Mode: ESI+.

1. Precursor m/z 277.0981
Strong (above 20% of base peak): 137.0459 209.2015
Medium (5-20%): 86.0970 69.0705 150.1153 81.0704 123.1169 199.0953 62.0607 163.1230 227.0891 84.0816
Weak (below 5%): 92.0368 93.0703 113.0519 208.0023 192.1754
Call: Tentative composition C17H13N2O2+. This scan alone may not settle the call. RT 9.3 min.

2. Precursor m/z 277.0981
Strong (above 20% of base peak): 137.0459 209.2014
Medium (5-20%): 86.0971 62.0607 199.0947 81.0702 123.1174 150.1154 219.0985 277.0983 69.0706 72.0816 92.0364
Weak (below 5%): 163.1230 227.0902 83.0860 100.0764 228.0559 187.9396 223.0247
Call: Tentative composition C17H13N2O2+. This scan alone may not settle the call. RT 9.3 min.

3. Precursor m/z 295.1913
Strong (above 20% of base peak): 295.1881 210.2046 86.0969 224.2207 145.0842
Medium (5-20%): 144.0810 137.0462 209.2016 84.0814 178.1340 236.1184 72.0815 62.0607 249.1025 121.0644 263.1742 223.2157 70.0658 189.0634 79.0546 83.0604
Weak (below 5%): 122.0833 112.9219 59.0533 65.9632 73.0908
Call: Precursor loses C3H9N to 236.1184. Small ions: 144.0810 C10H10N+, 86.0969 C5H12N+, 84.0814 C5H10N+, 83.0604 C4H7N2+, 79.0546 C6H7+, 72.0815 C4H10N+, 70.0658 C4H8N+, 62.0607 C2H8NO+. No confident formula. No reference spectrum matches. RT 9.3 min.

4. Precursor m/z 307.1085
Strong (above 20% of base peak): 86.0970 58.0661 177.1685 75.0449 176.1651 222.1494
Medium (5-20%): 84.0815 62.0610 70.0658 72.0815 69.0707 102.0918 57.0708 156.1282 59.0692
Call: Small ions: 102.0918 C5H12NO+, 86.0970 C5H12N+, 84.0815 C5H10N+, 75.0449 C3H7O2+, 72.0815 C4H10N+, 70.0658 C4H8N+, 69.0707 C5H9+. No confident formula. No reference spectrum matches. RT 9.3 min.

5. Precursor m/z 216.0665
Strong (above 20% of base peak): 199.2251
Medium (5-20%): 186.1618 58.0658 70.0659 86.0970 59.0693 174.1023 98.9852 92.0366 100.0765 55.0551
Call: Small ions: 58.0658 C3H8N+. No confident formula. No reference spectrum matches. RT 9.4 min.

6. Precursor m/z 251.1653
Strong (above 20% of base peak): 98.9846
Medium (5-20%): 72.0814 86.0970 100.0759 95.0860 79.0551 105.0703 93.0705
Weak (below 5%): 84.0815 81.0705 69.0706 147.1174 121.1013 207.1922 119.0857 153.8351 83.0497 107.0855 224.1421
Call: Ion formula C15H23O3+; adduct and structure open. This scan alone may not settle the call. Some main peaks are unassigned, so the spectrum may be mixed. RT 9.4 min.

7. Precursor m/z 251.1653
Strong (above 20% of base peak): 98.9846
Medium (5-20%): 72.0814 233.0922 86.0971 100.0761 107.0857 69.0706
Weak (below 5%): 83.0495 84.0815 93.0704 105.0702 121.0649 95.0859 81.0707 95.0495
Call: Ion formula C15H23O3+; adduct and structure open. This scan alone may not settle the call. Some main peaks are unassigned, so the spectrum may be mixed. RT 9.4 min.

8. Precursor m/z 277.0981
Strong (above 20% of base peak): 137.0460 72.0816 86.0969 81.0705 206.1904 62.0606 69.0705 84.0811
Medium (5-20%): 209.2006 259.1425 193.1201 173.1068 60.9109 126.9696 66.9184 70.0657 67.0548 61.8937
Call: Tentative composition C17H13N2O2+. This scan alone may not settle the call. RT 9.4 min.

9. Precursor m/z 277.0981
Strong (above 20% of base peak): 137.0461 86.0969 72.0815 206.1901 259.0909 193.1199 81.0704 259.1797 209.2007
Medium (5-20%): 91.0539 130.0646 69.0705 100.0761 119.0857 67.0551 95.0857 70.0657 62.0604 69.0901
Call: Tentative composition C17H13N2O2+. This scan alone may not settle the call. RT 9.4 min.

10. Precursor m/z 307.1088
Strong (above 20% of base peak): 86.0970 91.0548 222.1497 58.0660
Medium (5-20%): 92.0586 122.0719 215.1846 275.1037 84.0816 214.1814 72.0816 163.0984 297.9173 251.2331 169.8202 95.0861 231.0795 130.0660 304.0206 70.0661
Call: Small ions: 163.0984 C8H11N4+, 130.0660 C9H8N+, 122.0719 C6H8N3+, 95.0861 C7H11+, 91.0548 C7H7+, 86.0970 C5H12N+, 84.0816 C5H10N+, 72.0816 C4H10N+. No confident formula. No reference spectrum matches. RT 9.4 min.

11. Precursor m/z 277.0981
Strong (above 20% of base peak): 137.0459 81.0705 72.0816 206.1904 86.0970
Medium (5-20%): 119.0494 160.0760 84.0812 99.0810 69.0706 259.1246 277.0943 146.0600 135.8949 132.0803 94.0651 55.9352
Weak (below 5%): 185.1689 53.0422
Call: Tentative composition C17H13N2O2+. This scan alone may not settle the call. RT 9.4 min.

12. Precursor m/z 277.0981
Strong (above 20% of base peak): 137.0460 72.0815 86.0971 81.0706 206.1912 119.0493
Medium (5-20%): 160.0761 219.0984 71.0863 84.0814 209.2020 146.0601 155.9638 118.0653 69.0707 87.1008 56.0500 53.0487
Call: Tentative composition C17H13N2O2+. This scan alone may not settle the call. RT 9.4 min.

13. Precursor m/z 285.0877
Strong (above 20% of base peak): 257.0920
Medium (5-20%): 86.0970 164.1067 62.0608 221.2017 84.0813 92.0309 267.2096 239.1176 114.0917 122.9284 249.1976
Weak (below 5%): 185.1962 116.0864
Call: C15H13N2O4+; most likely C15H12N2O4 as [M+H]+. No structure assigned. Likely class: Harmala alkaloids. This scan alone may not settle the call. RT 9.4 min.
Assigned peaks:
257.0920 = C14H13N2O3+ loss of CO
Structure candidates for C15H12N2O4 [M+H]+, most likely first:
O=C(O)c1cc2c([nH]c3ccccc32)c(C(=O)CCO)n1 (in silico), p=0.10
other, p=0.90

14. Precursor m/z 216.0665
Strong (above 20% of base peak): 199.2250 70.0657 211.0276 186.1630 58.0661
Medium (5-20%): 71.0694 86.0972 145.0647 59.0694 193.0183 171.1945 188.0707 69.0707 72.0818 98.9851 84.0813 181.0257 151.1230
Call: No confident formula. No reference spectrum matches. RT 9.4 min.

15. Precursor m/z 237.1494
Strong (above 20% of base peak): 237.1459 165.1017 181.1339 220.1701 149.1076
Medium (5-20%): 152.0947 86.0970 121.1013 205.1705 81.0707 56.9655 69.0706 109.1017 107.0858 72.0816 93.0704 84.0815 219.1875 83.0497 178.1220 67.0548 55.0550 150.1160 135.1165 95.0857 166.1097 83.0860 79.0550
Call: Small ions: 121.1013 C9H13+, 109.1017 C8H13+, 107.0858 C8H11+, 95.0857 C7H11+, 93.0704 C7H9+, 86.0970 C5H12N+, 84.0815 C5H10N+, 83.0860 C6H11+, 83.0497 C5H7O+, 81.0707 C6H9+, 79.0550 C6H7+, 69.0706 C5H9+, 67.0548 C5H7+, 55.0550 C4H7+. No confident formula. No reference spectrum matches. RT 9.5 min.

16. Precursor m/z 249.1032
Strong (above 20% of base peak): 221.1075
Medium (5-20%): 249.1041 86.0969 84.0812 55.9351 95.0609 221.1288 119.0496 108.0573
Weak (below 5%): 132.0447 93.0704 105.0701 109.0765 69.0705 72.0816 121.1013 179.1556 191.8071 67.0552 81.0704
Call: Tentative composition C16H13N2O+. Possibly formed in the source. RT 9.5 min.
Assigned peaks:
249.1041 = precursor
221.1075 = C15H13N2+ loss of CO
132.0447 = C8H6NO+
119.0496 = C8H7O+
105.0701 = C8H9+
95.0609 = C5H7N2+

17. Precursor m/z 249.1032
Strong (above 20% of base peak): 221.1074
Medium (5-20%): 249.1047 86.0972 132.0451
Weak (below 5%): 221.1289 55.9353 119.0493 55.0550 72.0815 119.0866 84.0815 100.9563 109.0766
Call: Tentative composition C16H13N2O+. Possibly formed in the source. RT 9.5 min.
Assigned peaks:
249.1047 = precursor
221.1074 = C15H13N2+ loss of CO
132.0451 = C8H6NO+
119.0493 = C8H7O+

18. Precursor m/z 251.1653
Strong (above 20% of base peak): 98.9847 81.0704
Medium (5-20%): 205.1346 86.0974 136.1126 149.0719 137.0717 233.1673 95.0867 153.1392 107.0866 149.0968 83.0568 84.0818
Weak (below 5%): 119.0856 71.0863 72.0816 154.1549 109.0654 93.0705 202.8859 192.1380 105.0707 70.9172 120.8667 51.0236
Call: Small ions: 149.0968 C10H13O+, 81.0704 C6H9+. No confident formula. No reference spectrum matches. RT 9.5 min.

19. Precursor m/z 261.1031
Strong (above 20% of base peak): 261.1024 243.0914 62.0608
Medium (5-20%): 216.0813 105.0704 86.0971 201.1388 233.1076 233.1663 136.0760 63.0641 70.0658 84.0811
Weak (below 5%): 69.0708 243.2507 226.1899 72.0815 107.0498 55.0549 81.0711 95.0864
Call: Tentative composition C17H13N2O+. This scan alone may not settle the call. RT 9.5 min.

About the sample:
Organism or sample type: Caenorhabditis elegans
Mass spectrometer: Q Exactive HF
Preparation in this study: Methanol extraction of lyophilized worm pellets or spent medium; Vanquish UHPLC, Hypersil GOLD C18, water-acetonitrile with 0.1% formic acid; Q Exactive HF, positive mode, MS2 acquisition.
This injection: genotype: wild type (N2); method: MS2 acquisition: prm; material: spent medium (exo-metabolome)
Dataset: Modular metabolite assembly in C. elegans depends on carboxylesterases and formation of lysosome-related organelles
